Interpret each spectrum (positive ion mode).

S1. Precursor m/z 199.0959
81.0339 8 C5H5O+ loss of C5H10O3
81.0699 2
99.0441 100 C5H7O2+ loss of C5H8O2
100.0759 13
101.0598 13 C5H9O2+ loss of C5H6O2
106.9917 3
107.0854 3
109.0761 66
111.0439 2
125.0024 14
127.0392 15 C6H7O3+ loss of C4H8O
141.0914 5 C8H13O2+ loss of C2H2O2
145.0496 3
153.1024 2
158.0027 4
167.1169 2
199.0955 33 precursor
What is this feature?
Composition C10H15O4+; not identified further. A better scan would help confirm this. Elutes at 225 s.

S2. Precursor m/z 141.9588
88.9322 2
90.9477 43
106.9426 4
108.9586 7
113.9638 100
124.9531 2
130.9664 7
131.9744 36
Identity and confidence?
Likely inorganic or metal-containing ion. Elutes at 226 s.

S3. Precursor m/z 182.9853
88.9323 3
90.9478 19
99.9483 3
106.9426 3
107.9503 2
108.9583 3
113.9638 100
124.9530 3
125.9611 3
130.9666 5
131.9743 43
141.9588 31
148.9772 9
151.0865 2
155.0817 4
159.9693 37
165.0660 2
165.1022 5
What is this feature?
Probably not a sample metabolite as such: iron adduct ion, FeC5H7N2O2+. Elutes at 227 s.

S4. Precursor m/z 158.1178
78.9971 5
86.0602 42 C4H8NO+ loss of C4H8O
87.0680 35
88.0759 9 C4H10NO+ loss of C4H6O
96.0807 6 C6H10N+ loss of C2H6O2
97.0079 14
97.0649 2
98.0602 6 C5H8NO+ loss of C3H8O
98.0965 75 C6H12N+ loss of C2H4O2
106.9920 15
111.9685 9
112.0758 7 C6H10NO+ loss of C2H6O
114.0915 16 C6H12NO+ loss of C2H4O
122.0966 6 C8H12N+ loss of 2 H2O
125.0026 31
129.9790 4
140.1071 39 C8H14NO+ loss of H2O
158.1177 100 precursor
Annotation?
Likely formula C8H15NO2 ([M+H]+, ion C8H16NO2+). Elutes at 231 s.

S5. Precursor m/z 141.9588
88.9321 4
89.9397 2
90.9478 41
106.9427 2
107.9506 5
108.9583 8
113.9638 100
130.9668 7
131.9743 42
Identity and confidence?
Likely inorganic or metal-containing ion. Elutes at 232 s.

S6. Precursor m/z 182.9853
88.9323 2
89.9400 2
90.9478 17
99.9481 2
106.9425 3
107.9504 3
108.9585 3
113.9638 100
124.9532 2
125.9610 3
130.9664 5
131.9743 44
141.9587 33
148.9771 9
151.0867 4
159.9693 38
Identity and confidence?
Likely inorganic or metal-containing ion. Elutes at 232 s.

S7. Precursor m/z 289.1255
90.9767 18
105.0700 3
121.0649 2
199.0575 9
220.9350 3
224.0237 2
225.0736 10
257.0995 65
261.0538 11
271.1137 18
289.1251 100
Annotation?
Candidate ion formulas, none certain: C11H22NaO7+, score 0.58; C17H21O2S+, score 0.27. The first would be C11H22O7 as [M+Na]+. If C11H22NaO7+: fragment formulas: 257.0995 C10H18NaO6+, 199.0575 C7H12NaO5+, 105.0700 C8H9+. Mass differences fit CH4O to 257.0995. Elutes at 233 s.

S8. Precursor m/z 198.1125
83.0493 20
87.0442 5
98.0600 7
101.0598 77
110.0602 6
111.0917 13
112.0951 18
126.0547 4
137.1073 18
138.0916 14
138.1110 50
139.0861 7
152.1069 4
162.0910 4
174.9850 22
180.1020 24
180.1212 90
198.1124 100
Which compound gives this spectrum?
Composition C10H16NO3+; not identified further. Elutes at 237 s.

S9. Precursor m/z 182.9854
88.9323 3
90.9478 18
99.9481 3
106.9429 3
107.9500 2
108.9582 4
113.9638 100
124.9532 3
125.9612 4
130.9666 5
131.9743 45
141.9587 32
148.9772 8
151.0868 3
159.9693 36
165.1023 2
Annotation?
Probably not a sample metabolite as such: iron adduct ion, FeC5H7N2O2+. Elutes at 238 s.

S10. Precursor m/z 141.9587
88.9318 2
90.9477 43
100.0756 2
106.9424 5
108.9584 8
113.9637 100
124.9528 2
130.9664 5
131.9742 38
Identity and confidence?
Likely inorganic or metal-containing ion. Elutes at 238 s.

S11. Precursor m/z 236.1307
87.0679 3
91.0543 3
119.0730 14 C8H9N+•
120.0808 3
159.0654 13
172.1123 10 C12H14N+ loss of CH2O2 + H2O
190.1228 100 C12H16NO+ loss of CH2O2
236.1283 20 precursor
Which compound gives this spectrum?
Likely formula C13H17NO3 ([M+H]+, ion C13H18NO3+). Elutes at 242 s.
Possible structures for C13H17NO3 [M+H]+ (probability): CCc1ccccc1OC(=O)C1CC(O)CN1, p=11% | not listed, p=89%

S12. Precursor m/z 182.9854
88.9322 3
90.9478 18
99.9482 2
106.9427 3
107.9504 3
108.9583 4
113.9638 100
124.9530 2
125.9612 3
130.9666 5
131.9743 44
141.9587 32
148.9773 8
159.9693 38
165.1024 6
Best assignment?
Probably not a sample metabolite as such: iron adduct ion, FeC5H7N2O2+. Elutes at 243 s.

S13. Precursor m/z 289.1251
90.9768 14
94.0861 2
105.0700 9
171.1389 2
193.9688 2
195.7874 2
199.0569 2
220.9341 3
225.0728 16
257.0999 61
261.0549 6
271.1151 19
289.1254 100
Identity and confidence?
Candidate ion formulas, none certain: C11H22NaO7+, score 0.63; C17H21O2S+, score 0.12. The first would be C11H22O7 as [M+Na]+. If C11H22NaO7+: peaks explained: 271.1151 C11H20NaO6+, 257.0999 C10H18NaO6+, 105.0700 C8H9+. Mass differences fit H2O to 271.1151, CH4O to 257.0999. Elutes at 244 s.

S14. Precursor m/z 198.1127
83.0494 4 C5H7O+ loss of C5H9NO2
101.0598 54 C5H9O2+ loss of C5H7NO
110.0601 11 C6H8NO+ loss of C4H8O2
127.0630 18
128.0709 3 C6H10NO2+ loss of C4H6O
134.0969 3 C9H12N+ loss of CH2O2 + H2O
137.1075 4
138.0912 13 C8H12NO+ loss of C2H4O2
138.1113 30
152.1069 10 C9H14NO+ loss of CH2O2
156.1022 10 C8H14NO2+ loss of C2H2O
162.0916 4 C10H12NO+ loss of 2 H2O
170.1174 5 C9H16NO2+ loss of CO
174.9853 16
180.0660 4
180.1020 30 C10H14NO2+ loss of H2O
180.1213 56
198.1125 100 precursor
Which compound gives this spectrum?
Composition C10H16NO3+; not identified further. Elutes at 244 s.

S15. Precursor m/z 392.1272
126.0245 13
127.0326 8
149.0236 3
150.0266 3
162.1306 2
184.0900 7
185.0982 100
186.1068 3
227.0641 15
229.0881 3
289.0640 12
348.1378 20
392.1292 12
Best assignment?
Candidate ion formulas, none certain: C18H22N3O5S+, score 0.71. The first would be C18H21N3O5S as [M+H]+. If C18H22N3O5S+: assigned ions: 348.1378 C17H22N3O3S+, 289.0640 C14H13N2O3S+, 227.0641 C13H11N2S+, 184.0900 C8H14N3S+, 127.0326 C5H7N2S+. Mass differences fit CO2 to 348.1378. Elutes at 244 s.

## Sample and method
Sample origin: Fusarium culmorum
Instrument: Q-Exactive
Preparation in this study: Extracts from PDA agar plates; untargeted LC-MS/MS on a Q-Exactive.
Medium: PDA agar
Treatment: monoculture
Study: Fusarium - Serratia Interaction
Accession: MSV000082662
